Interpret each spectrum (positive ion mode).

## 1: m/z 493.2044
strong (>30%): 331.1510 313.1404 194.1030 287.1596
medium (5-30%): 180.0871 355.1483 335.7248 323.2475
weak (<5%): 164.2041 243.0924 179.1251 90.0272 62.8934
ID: Mass differences fit C6H10O5 to 331.1510, C6H12O6 to 313.1404. Elutes at 115 s.

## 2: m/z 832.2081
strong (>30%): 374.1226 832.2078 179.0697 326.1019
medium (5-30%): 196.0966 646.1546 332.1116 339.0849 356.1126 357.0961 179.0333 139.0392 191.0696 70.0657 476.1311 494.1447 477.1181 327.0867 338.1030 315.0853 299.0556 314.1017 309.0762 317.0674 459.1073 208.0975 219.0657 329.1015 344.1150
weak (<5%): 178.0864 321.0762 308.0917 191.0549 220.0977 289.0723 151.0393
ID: Small ions: 139.0392 C7H7O3+, 70.0657 C4H8N+. Elutes at 115 s.

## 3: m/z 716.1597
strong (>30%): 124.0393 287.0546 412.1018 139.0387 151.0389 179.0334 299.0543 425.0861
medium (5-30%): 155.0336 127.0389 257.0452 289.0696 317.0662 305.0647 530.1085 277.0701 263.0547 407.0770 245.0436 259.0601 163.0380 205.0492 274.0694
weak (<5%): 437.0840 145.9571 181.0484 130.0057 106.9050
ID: Small ions: 127.0389 C6H7O3+, 124.0393 C6H6NO2+. Formula candidates: C36H30NO15+ 0.15. Elutes at 233 s.

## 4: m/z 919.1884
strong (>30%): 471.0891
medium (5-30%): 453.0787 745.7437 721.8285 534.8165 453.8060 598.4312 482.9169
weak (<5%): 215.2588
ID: Ion formula probably C42H40NaO22+. (p = 0.86). Elutes at 248 s.

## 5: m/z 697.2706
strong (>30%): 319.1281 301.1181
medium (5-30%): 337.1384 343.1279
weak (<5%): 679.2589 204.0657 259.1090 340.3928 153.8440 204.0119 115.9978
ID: Ion formula probably C33H45O16+. Another ion of the same compound would help confirm this. Much of the strong signal is not assigned to this ion. Elutes at 250 s.

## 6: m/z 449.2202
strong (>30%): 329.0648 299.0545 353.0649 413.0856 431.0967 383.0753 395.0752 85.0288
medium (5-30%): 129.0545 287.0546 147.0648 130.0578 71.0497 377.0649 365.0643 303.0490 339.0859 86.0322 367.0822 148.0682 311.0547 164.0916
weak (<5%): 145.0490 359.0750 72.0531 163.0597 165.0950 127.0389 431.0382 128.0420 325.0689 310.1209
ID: Ion formula probably C20H34NO10+. What was isolated is the M+1 isotope of that ion. Elutes at 255 s.

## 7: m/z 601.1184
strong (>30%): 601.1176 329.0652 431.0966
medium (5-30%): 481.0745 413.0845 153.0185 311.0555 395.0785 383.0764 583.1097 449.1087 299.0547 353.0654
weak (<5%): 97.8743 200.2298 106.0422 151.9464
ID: Mass differences fit H2O to 583.1097. [M+H]+ of C28H24O15; a weak lead is O=C(OC1C(c2c(O)cc(O)c3c(=O)cc(-c4ccc(O)c(O)c4)oc23)OC(CO)C(O)C1O)c1cc(O)c(O)c(O)c1 or something close to it. (p = 0.52). Elutes at 266 s.
Possible structures for C28H24O15 [M+H]+ (probability): 0.31 O=C(OC1C(c2c(O)cc(O)c3c(=O)cc(-c4ccc(O)c(O)c4)oc23)OC(CO)C(O)C1O)c1cc(O)c(O)c(O)c1; 0.05 2''-O-Galloylisoorientin, O=C(OC1C(c2c(O)cc3oc(-c4ccc(O)c(O)c4)cc(=O)c3c2O)OC(CO)C(O)C1O)c1cc(O)c(O)c(O)c1; 0.64 something else

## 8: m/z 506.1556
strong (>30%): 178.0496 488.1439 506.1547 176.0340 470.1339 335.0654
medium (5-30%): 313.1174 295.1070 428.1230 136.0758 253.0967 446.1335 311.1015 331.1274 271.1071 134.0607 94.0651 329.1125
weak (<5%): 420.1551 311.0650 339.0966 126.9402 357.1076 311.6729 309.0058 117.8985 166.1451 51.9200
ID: Mass differences fit 2 H2O to 470.1339. Small ions: 136.0758 C8H10NO+, 94.0651 C6H8N+. Commonly read as 136.0758 (tyrosine immonium), though other structures fit. Formula candidates: C26H24N3O8+ 0.57. If right, neutral C26H23N3O8, [M+H]+. Elutes at 284 s.

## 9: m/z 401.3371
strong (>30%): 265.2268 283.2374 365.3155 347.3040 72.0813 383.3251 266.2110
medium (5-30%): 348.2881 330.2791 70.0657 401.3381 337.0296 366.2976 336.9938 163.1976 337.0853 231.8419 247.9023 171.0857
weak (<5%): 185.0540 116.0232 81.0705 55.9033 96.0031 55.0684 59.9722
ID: Mass differences fit 2 H2O to 365.3155. Ion formula probably C22H45N2O4+. (p = 0.55). Elutes at 287 s.

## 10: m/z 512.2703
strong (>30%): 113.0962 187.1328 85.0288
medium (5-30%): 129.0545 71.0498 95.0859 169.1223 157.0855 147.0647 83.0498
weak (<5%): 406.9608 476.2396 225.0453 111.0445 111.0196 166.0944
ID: Ion formula probably C22H42NO12+. (p = 0.65). Elutes at 289 s.

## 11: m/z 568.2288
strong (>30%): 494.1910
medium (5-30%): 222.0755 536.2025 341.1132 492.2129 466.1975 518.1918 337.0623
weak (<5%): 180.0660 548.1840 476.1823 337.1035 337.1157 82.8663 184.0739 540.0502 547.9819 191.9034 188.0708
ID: Mass differences fit CH4O to 536.2025. Formula candidates: C29H34N3O9+ 0.13. Elutes at 299 s.

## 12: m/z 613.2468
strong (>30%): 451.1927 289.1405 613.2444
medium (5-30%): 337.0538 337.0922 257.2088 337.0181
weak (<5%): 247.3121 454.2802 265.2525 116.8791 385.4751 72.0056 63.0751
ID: Mass differences fit C12H20O10 to 289.1405. Ion formula probably C27H42NaO14+. (p = 0.74). Elutes at 305 s.

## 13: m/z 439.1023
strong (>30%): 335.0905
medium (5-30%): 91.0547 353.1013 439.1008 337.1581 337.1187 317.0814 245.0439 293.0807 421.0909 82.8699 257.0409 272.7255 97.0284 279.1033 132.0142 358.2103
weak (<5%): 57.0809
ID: Mass differences fit C3H2O3 to 353.1013. Ion formula probably C23H19O9+. (p = 0.59). Elutes at 334 s.

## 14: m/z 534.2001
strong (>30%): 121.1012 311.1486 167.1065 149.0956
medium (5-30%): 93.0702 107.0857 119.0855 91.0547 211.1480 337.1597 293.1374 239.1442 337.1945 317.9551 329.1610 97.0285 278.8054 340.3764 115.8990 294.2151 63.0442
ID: Small ions: 121.1012 C9H13+, 119.0855 C9H11+, 107.0857 C8H11+, 93.0702 C7H9+, 91.0547 C7H7+. Commonly read as 91.0547 (benzyl or tropylium), though other structures fit. Elutes at 404 s.

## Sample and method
Organism: Cissus rotundifolia
Mass spectrometer: Orbitrap Fusion
Run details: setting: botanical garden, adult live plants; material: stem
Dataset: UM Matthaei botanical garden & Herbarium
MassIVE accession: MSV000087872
